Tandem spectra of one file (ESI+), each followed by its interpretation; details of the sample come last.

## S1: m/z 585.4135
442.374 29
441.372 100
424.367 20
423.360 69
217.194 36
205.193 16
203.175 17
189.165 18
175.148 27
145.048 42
Best ion formula, uncertain: C36H57O6+. Retention time: 9.0 min.
Annotated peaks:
- 145.048: C6H9O4+
- 175.148: C13H19+
- 205.193: C15H25+
- 217.194: C16H25+
- 423.360: C30H47O+ (C6H10O5 lost)
- 424.367: C30H48O+•
- 441.372: C30H49O2+ (C6H8O4 lost)

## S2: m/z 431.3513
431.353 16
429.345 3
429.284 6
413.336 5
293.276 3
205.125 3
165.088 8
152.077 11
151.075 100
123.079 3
Best ion formula, uncertain: C28H47O3+. A better scan would help confirm this. Retention time: 9.1 min.
Annotated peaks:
- 151.075: C9H11O2+
- 431.353: C28H47O3+ precursor
Structure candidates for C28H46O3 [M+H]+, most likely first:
- Cc1c(O)cc2c(c1C)OC(C)(CCCC(C)CCCC(C)CCCC(C)C)CC2=O: 0.06
- CC(=CCC1=C(O)C(C)=C(C)C(=O)C1=O)CCCC(C)CCCC(C)CCCC(C)C: 0.04
- Cc1c(O)cc2c(c1C)OC(C)(CCCC(C)CCCC(C)CCC1OC1(C)C)CC2 (in silico): 0.03
- none of these: 0.87

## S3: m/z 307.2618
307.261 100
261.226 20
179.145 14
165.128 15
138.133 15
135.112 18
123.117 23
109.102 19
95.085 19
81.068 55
Composition C20H35O2+; not identified further. A better scan would help confirm this. Retention time: 9.1 min.

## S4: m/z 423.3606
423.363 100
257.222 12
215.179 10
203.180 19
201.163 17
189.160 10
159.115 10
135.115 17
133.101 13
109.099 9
Composition C30H47O+; not identified further. A better scan would help confirm this. Retention time: 9.1 min.

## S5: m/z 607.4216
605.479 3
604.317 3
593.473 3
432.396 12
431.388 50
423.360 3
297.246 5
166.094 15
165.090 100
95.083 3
Best ion formula, uncertain: C35H59O8+. A better scan would help confirm this. Retention time: 9.1 min.
Annotated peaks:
- 165.090: C10H13O2+
- 431.388: C29H51O2+ (C6H8O6 lost)
- 432.396: C29H52O2+•

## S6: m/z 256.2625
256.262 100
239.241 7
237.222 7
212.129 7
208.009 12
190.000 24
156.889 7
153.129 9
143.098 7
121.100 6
Best ion formula, uncertain: C16H34NO+. Retention time: 9.2 min.

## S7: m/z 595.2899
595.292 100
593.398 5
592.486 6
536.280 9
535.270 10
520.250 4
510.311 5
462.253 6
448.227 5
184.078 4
Best ion formula, uncertain: C35H39N4O5+. A better scan would help confirm this. Retention time: 9.2 min.

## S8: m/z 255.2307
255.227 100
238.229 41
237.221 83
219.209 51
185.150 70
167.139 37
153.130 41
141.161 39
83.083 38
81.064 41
Mass differences fit 2 H2O to 219.209. Formula: undetermined. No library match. Retention time: 9.3 min.

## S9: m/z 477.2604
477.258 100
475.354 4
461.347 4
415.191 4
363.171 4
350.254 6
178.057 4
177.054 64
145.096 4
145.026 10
By mass alone: 145.096 C6H13N2O2+. Formula: undetermined. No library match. Retention time: 9.3 min.

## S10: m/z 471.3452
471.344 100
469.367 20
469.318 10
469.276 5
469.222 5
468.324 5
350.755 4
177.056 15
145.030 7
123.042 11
Best ion formula, uncertain: C30H47O4+. Retention time: 9.3 min.

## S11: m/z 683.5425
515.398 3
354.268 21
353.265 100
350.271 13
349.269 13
Best ion formula, uncertain: C38H76NaO8+. Retention time: 9.3 min.
Annotated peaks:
- 349.269: C20H38NaO3+

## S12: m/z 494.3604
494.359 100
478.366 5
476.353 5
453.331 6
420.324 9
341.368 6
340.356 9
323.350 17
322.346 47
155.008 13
Tentatively the lipid LPE O-20:1 (C25H52NO6P, [M+H]+). A better scan would help confirm this. Retention time: 9.4 min.
Annotated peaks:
- 322.346: C22H44N+ (C3H9O6P lost)
- 340.356: C22H46NO+ (C3H7O5P lost)
- 420.324: C22H47NO4P+ (C3H6O2 lost)
- 453.331: C23H50O6P+ (C2H3N lost)
- 494.359: C25H53NO6P+ precursor

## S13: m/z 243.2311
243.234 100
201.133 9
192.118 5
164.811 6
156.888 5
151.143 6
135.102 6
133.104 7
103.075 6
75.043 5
By mass alone: 75.043 C3H7O2+. Formula: undetermined. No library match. Retention time: 9.4 min.

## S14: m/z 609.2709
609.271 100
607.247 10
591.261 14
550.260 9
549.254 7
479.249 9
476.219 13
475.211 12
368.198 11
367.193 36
Best ion formula, uncertain: C35H37N4O6+. Class: Tetrapyrroles and derivatives. Retention time: 9.4 min.
Annotated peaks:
- 367.193: C26H25NO+•
- 476.219: C32H30NO3+ (C3H7N3O3 lost)
- 591.261: C35H35N4O5+ (H2O lost)
- 609.271: C35H37N4O6+ precursor

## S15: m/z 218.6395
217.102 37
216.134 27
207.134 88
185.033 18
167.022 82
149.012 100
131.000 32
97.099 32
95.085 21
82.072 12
Formula: undetermined. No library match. Retention time: 9.4 min.

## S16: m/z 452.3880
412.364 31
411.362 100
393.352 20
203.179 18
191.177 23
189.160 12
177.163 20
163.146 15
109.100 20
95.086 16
Best ion formula, uncertain: C31H50NO+. This ion alone may not settle the call. Retention time: 9.5 min.
Annotated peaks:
- 95.086: C7H11+
- 109.100: C8H13+
- 163.146: C12H19+
- 177.163: C13H21+
- 191.177: C14H23+
- 203.179: C15H23+
- 411.362: C29H47O+ (C2H3N lost)

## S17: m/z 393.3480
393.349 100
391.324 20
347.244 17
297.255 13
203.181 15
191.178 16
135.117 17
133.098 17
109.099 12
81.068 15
Formula: undetermined. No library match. Retention time: 9.5 min.

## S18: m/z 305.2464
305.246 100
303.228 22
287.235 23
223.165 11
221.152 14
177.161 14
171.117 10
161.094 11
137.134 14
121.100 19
Composition C20H33O2+; not identified further. Retention time: 9.5 min.

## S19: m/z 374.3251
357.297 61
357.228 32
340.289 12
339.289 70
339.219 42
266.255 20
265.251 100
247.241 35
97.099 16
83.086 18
Best ion formula, uncertain: C21H44NO4+. This ion alone may not settle the call. Retention time: 9.6 min.
Annotated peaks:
- 83.086: C6H11+
- 247.241: C18H31+ (C3H13NO4 lost)
- 265.251: C18H33O+ (C3H11NO3 lost)
- 339.289: C21H39O3+ (H2O + NH3 lost)
- 357.297: C21H41O4+ (NH3 lost)

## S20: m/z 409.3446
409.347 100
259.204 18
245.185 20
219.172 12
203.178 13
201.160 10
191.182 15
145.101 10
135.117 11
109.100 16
Best ion formula, uncertain: C29H45O+. A better scan would help confirm this. Retention time: 9.7 min.

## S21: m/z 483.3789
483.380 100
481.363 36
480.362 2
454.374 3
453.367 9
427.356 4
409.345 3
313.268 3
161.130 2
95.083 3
Best ion formula, uncertain: C30H52NaO3+. A better scan would help confirm this. Retention time: 9.7 min.

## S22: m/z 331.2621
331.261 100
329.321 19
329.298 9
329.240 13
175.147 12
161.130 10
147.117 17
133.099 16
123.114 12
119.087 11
Composition C22H35O2+; not identified further. Retention time: 9.7 min.

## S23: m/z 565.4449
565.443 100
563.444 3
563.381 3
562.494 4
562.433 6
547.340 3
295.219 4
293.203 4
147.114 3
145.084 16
Formula: undetermined. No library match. Retention time: 9.7 min.

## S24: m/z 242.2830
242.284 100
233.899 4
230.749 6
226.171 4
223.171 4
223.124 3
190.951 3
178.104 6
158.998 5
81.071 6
Best ion formula, uncertain: C16H36N+. Retention time: 9.8 min.

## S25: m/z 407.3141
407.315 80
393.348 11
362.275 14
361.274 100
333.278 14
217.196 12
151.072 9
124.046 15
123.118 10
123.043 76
Best ion formula, uncertain: C25H43O4+. Retention time: 9.8 min.
Annotated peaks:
- 123.043: C7H7O2+
- 333.278: C22H37O2+ (C3H6O2 lost)
- 361.274: C23H37O3+ (C2H6O lost)
- 407.315: C25H43O4+ precursor

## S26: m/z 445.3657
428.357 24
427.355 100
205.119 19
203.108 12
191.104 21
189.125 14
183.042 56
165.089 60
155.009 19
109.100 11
Composition C29H49O3+; not identified further. Retention time: 9.9 min.

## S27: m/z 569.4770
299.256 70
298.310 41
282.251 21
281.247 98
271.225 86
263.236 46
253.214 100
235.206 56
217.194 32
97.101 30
Best ion formula, uncertain: C34H65O6+. Retention time: 9.9 min.
Annotated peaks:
- 97.101: C7H13+
- 217.194: C16H25+
- 235.206: C16H27O+
- 253.214: C16H29O2+
- 263.236: C18H31O+
- 271.225: C16H31O3+
- 281.247: C18H33O2+
- 299.256: C18H35O3+

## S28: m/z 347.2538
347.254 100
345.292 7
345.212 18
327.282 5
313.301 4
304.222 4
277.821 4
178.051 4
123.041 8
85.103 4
Best ion formula, uncertain: C20H36NaO3+. This ion alone may not settle the call. Retention time: 9.9 min.

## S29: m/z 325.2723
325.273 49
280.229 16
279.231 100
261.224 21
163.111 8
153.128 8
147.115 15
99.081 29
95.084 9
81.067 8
C20H37O3+; most likely C20H36O3 as [M+H]+. No structure assigned. Retention time: 10.0 min.
Annotated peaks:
- 95.084: C7H11+
- 99.081: C6H11O+
- 163.111: C11H15O+ (C9H22O2 lost)
- 279.231: C18H31O2+ (C2H6O lost)
- 325.273: C20H37O3+ precursor

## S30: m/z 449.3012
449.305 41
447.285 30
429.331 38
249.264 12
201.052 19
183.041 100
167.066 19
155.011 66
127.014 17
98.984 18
Best ion formula, uncertain: C23H46O6P+. Retention time: 10.0 min.

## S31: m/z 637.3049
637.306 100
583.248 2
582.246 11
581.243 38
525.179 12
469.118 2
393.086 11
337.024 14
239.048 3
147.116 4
Best ion formula, uncertain: C33H51O8P2+. Retention time: 10.0 min.
Annotated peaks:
- 147.116: C11H15+
- 393.086: C15H23O8P2+
- 469.118: C21H27O8P2+ (C12H24 lost)
- 525.179: C25H35O8P2+ (C8H16 lost)
- 581.243: C29H43O8P2+ (C4H8 lost)
- 637.306: C33H51O8P2+ precursor
Structure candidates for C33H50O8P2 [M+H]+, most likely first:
- CC(C)(C)c1ccc(OP2(=O)OCC3(CO2)COP(=O)(Oc2ccc(C(C)(C)C)cc2C(C)(C)C)OC3)c(C(C)(C)C)c1: 0.29
- none of these: 0.71

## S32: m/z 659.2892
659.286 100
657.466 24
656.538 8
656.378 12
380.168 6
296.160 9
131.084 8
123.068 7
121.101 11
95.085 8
By mass alone: 121.101 C9H13+, 95.085 C7H11+. Formula: undetermined. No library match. Retention time: 10.0 min.

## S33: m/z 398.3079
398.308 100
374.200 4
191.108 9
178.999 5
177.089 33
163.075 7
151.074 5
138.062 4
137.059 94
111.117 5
By mass alone: 111.117 C8H15+. Candidate ion formulas, none certain: C23H44NO2S+ (60% of fragment height). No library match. Retention time: 10.0 min.

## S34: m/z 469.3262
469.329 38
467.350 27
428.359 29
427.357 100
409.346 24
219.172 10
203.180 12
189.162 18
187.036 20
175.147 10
Best ion formula, uncertain: C28H46NaO4+. Some main peaks are unassigned, so the spectrum may be mixed. Retention time: 10.0 min.

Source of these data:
Species: Mus musculus
Mass spectrometer: maXis
Study design: Metabolomics of a mouse model of autism induced by maternal immune stimulation (poly I:C) in pregnant mice, with offspring or dams carrying or not Streptococcus colonization. Many tissues and biofluids (feces, brain, liver, placenta, intestine, serum, urine) were sampled.
Sample metadata: material: feces
Study: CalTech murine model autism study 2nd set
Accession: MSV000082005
